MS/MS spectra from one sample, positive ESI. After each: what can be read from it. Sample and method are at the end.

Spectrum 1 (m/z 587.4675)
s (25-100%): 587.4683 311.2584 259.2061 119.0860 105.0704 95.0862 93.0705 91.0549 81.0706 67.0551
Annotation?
Tentative composition C37H63O5+. Energy setting: 27.5.
Fragment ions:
- 67.0551 C5H7+
- 81.0706 C6H9+
- 91.0549 C7H7+
- 93.0705 C7H9+
- 95.0862 C7H11+
- 105.0704 C8H9+
- 119.0860 C9H11+
- 259.2061 C18H27O+
- 311.2584 C19H35O3+
- 587.4683 C37H63O5+ precursor

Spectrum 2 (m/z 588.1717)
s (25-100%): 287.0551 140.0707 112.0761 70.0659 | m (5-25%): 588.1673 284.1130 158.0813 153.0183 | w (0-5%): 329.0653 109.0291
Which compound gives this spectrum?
By mass alone: 158.0813 C7H12NO3+, 140.0707 C7H10NO2+, 112.0761 C6H10NO+. Formula: undetermined. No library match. Energy setting: 27.5.

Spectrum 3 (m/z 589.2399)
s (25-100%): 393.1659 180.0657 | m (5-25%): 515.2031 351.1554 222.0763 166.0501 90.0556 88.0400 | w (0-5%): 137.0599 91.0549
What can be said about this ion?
By mass alone: 90.0556 C3H8NO2+, 88.0400 C3H6NO2+. Candidate ion formulas, none certain: C29H37N2O11+ (89% of fragment height). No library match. Energy setting: 27.5.

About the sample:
Species named by the depositors: Osmanthus fragrans
MS platform: Q Exactive
Project: Reference metabolome of Osmanthus fragrans, several tissues, redundant spectra removed
